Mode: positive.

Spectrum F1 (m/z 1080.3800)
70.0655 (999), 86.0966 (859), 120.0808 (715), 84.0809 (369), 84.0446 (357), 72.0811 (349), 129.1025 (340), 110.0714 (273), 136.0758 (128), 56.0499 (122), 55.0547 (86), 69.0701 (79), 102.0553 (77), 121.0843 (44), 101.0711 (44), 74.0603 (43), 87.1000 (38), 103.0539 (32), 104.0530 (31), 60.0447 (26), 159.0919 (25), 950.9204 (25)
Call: Likely Ornipressin, NCCCC(NC(=O)C1CCCN1C(=O)C1CSSCC(N)C(=O)NC(Cc2ccc(O)cc2)C(=O)NC(Cc2ccccc2)C(=O)NC(CCC(N)=O)C(=O)NC(CC(N)=O)C(=O)N1)C(=O)NCC(N)=O or a close isomer (C45H63N13O12S2, [M+K]+). Likely class: Carboxylic acids and derivatives. RT 272 s.
Ranked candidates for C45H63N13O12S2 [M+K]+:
- Ornipressin, NCCCC(NC(=O)C1CCCN1C(=O)C1CSSCC(N)C(=O)NC(Cc2ccc(O)cc2)C(=O)NC(Cc2ccccc2)C(=O)NC(CCC(N)=O)C(=O)NC(CC(N)=O)C(=O)N1)C(=O)NCC(N)=O 0.81
- not listed 0.19
Peaks:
- 136.0758 C8H10NO+
- 129.1025 C6H13N2O+
- 120.0808 C8H10N+
- 110.0714 C5H8N3+
- 102.0553 C4H8NO2+
- 101.0711 C4H9N2O+
- 86.0966 C5H12N+
- 84.0809 C5H10N+
- 84.0446 C4H6NO+
- 74.0603 C3H8NO+
- 72.0811 C4H10N+
- 70.0655 C4H8N+
- 69.0701 C5H9+
- 56.0499 C3H6N+
- 55.0547 C4H7+

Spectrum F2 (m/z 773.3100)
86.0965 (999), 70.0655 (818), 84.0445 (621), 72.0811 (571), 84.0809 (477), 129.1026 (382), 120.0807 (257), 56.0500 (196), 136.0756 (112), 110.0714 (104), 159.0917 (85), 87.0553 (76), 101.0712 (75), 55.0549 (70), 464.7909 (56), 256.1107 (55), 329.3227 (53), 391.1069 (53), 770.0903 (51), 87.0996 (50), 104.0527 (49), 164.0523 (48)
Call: Low-mass fragments fit 159.0917 C10H11N2+, 136.0756 C8H10NO+, 129.1026 C6H13N2O+, 120.0807 C8H10N+, 110.0714 C5H8N3+, 101.0712 C4H9N2O+, 87.0553 C3H7N2O+, 86.0965 C5H12N+, 84.0809 C5H10N+, 84.0445 C4H6NO+, 72.0811 C4H10N+, 70.0655 C4H8N+, 56.0500 C3H6N+, 55.0549 C4H7+. No formula scored well. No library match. RT 335 s.

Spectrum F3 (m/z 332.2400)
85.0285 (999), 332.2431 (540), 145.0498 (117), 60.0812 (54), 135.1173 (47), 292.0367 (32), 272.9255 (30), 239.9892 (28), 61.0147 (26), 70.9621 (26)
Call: Low-mass fragments fit 85.0285 C4H5O2+, 60.0812 C3H10N+. No formula scored well. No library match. RT 234 s.

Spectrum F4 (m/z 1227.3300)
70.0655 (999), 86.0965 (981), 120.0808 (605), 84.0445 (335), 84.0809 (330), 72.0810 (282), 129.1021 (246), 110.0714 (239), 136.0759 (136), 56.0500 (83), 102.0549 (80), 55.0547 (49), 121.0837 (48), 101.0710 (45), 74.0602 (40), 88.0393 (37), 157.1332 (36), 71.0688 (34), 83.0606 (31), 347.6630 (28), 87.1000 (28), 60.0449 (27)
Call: Low-mass fragments fit 136.0759 C8H10NO+, 129.1021 C6H13N2O+, 120.0808 C8H10N+, 110.0714 C5H8N3+, 102.0549 C4H8NO2+, 86.0965 C5H12N+, 84.0809 C5H10N+, 84.0445 C4H6NO+, 72.0810 C4H10N+, 70.0655 C4H8N+, 56.0500 C3H6N+. No formula scored well. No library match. RT 284 s.

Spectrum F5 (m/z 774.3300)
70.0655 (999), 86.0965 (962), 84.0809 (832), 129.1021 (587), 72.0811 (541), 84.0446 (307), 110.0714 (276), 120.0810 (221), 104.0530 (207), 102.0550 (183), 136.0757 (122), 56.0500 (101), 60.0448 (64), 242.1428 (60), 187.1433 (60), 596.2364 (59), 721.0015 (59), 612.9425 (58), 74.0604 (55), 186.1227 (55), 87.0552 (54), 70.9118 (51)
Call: Low-mass fragments fit 136.0757 C8H10NO+, 129.1021 C6H13N2O+, 120.0810 C8H10N+, 110.0714 C5H8N3+, 102.0550 C4H8NO2+, 87.0552 C3H7N2O+, 86.0965 C5H12N+, 84.0809 C5H10N+, 84.0446 C4H6NO+, 74.0604 C3H8NO+, 72.0811 C4H10N+, 70.0655 C4H8N+, 60.0448 C2H6NO+, 56.0500 C3H6N+. No formula scored well. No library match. RT 225 s.

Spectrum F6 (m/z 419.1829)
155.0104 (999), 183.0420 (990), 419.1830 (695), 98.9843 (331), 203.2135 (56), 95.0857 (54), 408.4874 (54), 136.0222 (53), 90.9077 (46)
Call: Ion formula probably C24H28NaO5+. This ion alone may not settle the call. RT 397 s.
Peaks:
- 419.1830 C24H28NaO5+ (precursor)
- 183.0420 C10H8NaO2+
- 95.0857 C7H11+

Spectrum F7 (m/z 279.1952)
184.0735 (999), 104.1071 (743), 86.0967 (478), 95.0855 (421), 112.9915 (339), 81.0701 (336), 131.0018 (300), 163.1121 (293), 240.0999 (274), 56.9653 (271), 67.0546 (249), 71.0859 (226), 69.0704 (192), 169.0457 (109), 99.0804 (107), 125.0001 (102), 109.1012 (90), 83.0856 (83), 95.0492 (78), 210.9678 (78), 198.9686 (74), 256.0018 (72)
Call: Low-mass fragments fit 163.1121 C11H15O+, 109.1012 C8H13+, 104.1071 C5H14NO+, 99.0804 C6H11O+, 95.0855 C7H11+, 95.0492 C6H7O+, 86.0967 C5H12N+, 83.0856 C6H11+, 81.0701 C6H9+, 71.0859 C5H11+, 69.0704 C5H9+, 67.0546 C5H7+. No formula scored well. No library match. RT 360 s.

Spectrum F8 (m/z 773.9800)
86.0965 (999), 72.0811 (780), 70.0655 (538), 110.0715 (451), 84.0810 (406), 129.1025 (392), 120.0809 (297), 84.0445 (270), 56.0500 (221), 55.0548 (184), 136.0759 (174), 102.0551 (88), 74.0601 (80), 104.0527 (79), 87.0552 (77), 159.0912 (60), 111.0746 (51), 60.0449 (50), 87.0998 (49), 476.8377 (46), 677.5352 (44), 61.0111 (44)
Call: Low-mass fragments fit 159.0912 C10H11N2+, 136.0759 C8H10NO+, 129.1025 C6H13N2O+, 120.0809 C8H10N+, 110.0715 C5H8N3+, 102.0551 C4H8NO2+, 87.0552 C3H7N2O+, 86.0965 C5H12N+, 84.0810 C5H10N+, 84.0445 C4H6NO+, 74.0601 C3H8NO+, 72.0811 C4H10N+, 70.0655 C4H8N+, 60.0449 C2H6NO+, 56.0500 C3H6N+, 55.0548 C4H7+. No formula scored well. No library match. RT 280 s.

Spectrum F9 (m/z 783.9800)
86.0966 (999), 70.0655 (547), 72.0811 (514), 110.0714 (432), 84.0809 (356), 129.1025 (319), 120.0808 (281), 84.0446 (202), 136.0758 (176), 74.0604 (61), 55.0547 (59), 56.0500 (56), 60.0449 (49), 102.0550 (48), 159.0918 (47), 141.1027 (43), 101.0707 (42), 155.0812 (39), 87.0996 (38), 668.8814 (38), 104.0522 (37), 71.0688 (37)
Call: Low-mass fragments fit 136.0758 C8H10NO+, 129.1025 C6H13N2O+, 120.0808 C8H10N+, 110.0714 C5H8N3+, 86.0966 C5H12N+, 84.0809 C5H10N+, 84.0446 C4H6NO+, 74.0604 C3H8NO+, 72.0811 C4H10N+, 70.0655 C4H8N+, 56.0500 C3H6N+, 55.0547 C4H7+. No formula scored well. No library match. RT 270 s.

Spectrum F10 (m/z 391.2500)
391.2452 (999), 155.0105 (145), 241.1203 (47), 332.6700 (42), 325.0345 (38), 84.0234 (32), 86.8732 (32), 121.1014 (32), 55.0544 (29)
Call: Low-mass fragments fit 121.1014 C9H13+, 55.0544 C4H7+. No formula scored well. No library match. RT 360 s.

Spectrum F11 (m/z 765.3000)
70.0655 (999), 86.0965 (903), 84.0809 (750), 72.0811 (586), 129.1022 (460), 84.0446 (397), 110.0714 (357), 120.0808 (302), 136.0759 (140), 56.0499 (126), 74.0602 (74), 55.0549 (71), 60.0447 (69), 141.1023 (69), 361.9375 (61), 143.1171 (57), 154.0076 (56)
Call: Low-mass fragments fit 141.1023 C7H13N2O+, 136.0759 C8H10NO+, 129.1022 C6H13N2O+, 120.0808 C8H10N+, 110.0714 C5H8N3+, 86.0965 C5H12N+, 84.0809 C5H10N+, 84.0446 C4H6NO+, 74.0602 C3H8NO+, 72.0811 C4H10N+, 70.0655 C4H8N+, 60.0447 C2H6NO+, 56.0499 C3H6N+, 55.0549 C4H7+. No formula scored well. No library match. RT 258 s.

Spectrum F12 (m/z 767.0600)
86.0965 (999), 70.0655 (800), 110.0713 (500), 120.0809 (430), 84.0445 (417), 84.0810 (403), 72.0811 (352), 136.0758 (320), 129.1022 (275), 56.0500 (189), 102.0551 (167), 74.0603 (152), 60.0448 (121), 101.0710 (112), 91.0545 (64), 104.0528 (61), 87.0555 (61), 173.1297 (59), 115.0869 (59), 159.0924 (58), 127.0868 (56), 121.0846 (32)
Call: Low-mass fragments fit 159.0924 C10H11N2+, 136.0758 C8H10NO+, 129.1022 C6H13N2O+, 127.0868 C6H11N2O+, 120.0809 C8H10N+, 115.0869 C5H11N2O+, 110.0713 C5H8N3+, 102.0551 C4H8NO2+, 101.0710 C4H9N2O+, 91.0545 C7H7+, 87.0555 C3H7N2O+, 86.0965 C5H12N+, 84.0810 C5H10N+, 84.0445 C4H6NO+, 74.0603 C3H8NO+, 72.0811 C4H10N+, 70.0655 C4H8N+, 60.0448 C2H6NO+, 56.0500 C3H6N+. No formula scored well. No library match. RT 275 s.

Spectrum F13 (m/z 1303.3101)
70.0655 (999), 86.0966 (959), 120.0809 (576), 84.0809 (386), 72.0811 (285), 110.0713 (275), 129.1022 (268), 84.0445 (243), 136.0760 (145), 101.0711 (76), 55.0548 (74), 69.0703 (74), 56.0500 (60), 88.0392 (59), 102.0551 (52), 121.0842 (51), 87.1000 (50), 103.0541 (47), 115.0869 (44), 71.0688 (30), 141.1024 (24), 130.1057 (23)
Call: Low-mass fragments fit 136.0760 C8H10NO+, 129.1022 C6H13N2O+, 120.0809 C8H10N+, 110.0713 C5H8N3+, 102.0551 C4H8NO2+, 101.0711 C4H9N2O+, 88.0392 C3H6NO2+, 86.0966 C5H12N+, 84.0809 C5H10N+, 84.0445 C4H6NO+, 72.0811 C4H10N+, 70.0655 C4H8N+, 69.0703 C5H9+, 56.0500 C3H6N+, 55.0548 C4H7+. No formula scored well. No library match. RT 274 s.

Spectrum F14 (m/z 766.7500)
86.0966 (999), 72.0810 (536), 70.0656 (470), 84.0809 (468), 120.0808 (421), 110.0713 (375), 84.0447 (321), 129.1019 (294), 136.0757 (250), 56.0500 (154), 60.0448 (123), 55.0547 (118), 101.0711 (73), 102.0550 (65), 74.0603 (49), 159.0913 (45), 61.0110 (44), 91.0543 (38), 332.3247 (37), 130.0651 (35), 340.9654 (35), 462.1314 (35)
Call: Low-mass fragments fit 136.0757 C8H10NO+, 120.0808 C8H10N+, 110.0713 C5H8N3+, 102.0550 C4H8NO2+, 101.0711 C4H9N2O+, 86.0966 C5H12N+, 84.0809 C5H10N+, 84.0447 C4H6NO+, 72.0810 C4H10N+, 70.0656 C4H8N+, 60.0448 C2H6NO+, 56.0500 C3H6N+, 55.0547 C4H7+. No formula scored well. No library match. RT 283 s.

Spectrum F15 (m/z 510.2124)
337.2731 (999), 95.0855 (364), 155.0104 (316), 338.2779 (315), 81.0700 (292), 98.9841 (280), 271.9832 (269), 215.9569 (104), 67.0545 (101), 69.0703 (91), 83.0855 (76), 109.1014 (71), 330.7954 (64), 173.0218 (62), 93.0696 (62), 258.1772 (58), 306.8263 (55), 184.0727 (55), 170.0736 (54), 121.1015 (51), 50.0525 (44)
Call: Low-mass fragments fit 121.1015 C9H13+, 109.1014 C8H13+, 95.0855 C7H11+, 93.0696 C7H9+, 83.0855 C6H11+, 81.0700 C6H9+, 69.0703 C5H9+, 67.0545 C5H7+. No formula scored well. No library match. RT 372 s.

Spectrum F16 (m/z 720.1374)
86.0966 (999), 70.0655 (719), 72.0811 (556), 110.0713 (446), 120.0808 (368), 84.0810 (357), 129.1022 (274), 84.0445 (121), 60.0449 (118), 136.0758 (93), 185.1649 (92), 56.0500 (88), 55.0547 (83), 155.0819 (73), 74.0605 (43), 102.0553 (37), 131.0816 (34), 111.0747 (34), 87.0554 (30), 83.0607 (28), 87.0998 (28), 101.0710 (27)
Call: Low-mass fragments fit 155.0819 C7H11N2O2+, 136.0758 C8H10NO+, 129.1022 C6H13N2O+, 120.0808 C8H10N+, 110.0713 C5H8N3+, 86.0966 C5H12N+, 84.0810 C5H10N+, 84.0445 C4H6NO+, 72.0811 C4H10N+, 70.0655 C4H8N+, 60.0449 C2H6NO+, 56.0500 C3H6N+, 55.0547 C4H7+. No formula scored well. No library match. RT 262 s.

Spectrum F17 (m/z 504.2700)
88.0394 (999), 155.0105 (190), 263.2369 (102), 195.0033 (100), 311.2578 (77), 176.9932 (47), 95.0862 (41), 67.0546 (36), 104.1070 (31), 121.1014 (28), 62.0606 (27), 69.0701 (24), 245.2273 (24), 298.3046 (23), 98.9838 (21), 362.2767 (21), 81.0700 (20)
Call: Low-mass fragments fit 88.0394 C3H6NO2+. Candidate ion formulas, none certain: C22H44NNaO8P+ (score 0.50, explains 91%). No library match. RT 358 s.

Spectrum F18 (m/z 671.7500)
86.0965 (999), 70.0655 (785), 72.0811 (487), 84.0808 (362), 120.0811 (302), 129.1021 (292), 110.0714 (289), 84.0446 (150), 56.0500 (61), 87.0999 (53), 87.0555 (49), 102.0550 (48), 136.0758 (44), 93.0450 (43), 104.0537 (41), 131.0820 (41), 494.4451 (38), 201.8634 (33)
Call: Low-mass fragments fit 129.1021 C6H13N2O+, 120.0811 C8H10N+, 110.0714 C5H8N3+, 86.0965 C5H12N+, 84.0808 C5H10N+, 84.0446 C4H6NO+, 72.0811 C4H10N+, 70.0655 C4H8N+, 56.0500 C3H6N+. No formula scored well. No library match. RT 236 s.

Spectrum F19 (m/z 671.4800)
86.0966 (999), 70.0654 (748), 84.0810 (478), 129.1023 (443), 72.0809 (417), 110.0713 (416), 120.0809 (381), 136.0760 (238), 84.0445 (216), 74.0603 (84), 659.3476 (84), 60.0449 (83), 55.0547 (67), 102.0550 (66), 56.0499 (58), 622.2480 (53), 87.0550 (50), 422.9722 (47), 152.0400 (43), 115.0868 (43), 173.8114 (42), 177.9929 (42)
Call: Low-mass fragments fit 136.0760 C8H10NO+, 129.1023 C6H13N2O+, 120.0809 C8H10N+, 110.0713 C5H8N3+, 102.0550 C4H8NO2+, 86.0966 C5H12N+, 84.0810 C5H10N+, 84.0445 C4H6NO+, 74.0603 C3H8NO+, 72.0809 C4H10N+, 70.0654 C4H8N+, 60.0449 C2H6NO+, 56.0499 C3H6N+, 55.0547 C4H7+. No formula scored well. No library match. RT 266 s.

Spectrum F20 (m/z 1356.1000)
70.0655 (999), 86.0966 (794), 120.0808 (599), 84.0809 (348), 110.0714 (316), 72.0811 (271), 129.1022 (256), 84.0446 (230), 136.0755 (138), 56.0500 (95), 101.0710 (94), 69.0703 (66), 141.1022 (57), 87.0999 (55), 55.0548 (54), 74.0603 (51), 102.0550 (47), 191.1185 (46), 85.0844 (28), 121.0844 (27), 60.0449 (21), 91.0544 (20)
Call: Low-mass fragments fit 141.1022 C7H13N2O+, 129.1022 C6H13N2O+, 120.0808 C8H10N+, 110.0714 C5H8N3+, 101.0710 C4H9N2O+, 86.0966 C5H12N+, 84.0809 C5H10N+, 84.0446 C4H6NO+, 74.0603 C3H8NO+, 72.0811 C4H10N+, 70.0655 C4H8N+, 69.0703 C5H9+, 56.0500 C3H6N+, 55.0548 C4H7+. No formula scored well. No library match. RT 272 s.

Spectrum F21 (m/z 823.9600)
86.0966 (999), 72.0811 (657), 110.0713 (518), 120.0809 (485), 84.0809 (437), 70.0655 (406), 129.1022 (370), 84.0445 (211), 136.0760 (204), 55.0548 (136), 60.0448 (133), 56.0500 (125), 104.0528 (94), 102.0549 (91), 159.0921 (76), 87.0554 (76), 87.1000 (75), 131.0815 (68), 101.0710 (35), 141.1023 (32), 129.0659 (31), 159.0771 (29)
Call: Low-mass fragments fit 159.0921 C10H11N2+, 136.0760 C8H10NO+, 131.0815 C5H11N2O2+, 129.1022 C6H13N2O+, 120.0809 C8H10N+, 110.0713 C5H8N3+, 102.0549 C4H8NO2+, 87.0554 C3H7N2O+, 86.0966 C5H12N+, 84.0809 C5H10N+, 84.0445 C4H6NO+, 72.0811 C4H10N+, 70.0655 C4H8N+, 60.0448 C2H6NO+, 56.0500 C3H6N+, 55.0548 C4H7+. No formula scored well. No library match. RT 284 s.

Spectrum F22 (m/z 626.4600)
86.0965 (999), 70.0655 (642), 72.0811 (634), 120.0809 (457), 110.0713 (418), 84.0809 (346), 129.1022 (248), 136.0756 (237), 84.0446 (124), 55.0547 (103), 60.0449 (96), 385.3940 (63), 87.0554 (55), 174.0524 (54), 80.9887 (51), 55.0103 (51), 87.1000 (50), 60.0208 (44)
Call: Low-mass fragments fit 136.0756 C8H10NO+, 129.1022 C6H13N2O+, 120.0809 C8H10N+, 110.0713 C5H8N3+, 87.0554 C3H7N2O+, 86.0965 C5H12N+, 84.0809 C5H10N+, 84.0446 C4H6NO+, 72.0811 C4H10N+, 70.0655 C4H8N+, 60.0449 C2H6NO+, 55.0547 C4H7+. No formula scored well. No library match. RT 270 s.

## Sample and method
Organism: Mus musculus
MS platform: Q Exactive
Preparation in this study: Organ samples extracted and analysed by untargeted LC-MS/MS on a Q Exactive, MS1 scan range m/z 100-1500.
This injection: material: lung; sex: female
Project: ABX 3D Mouse Plates 22-28
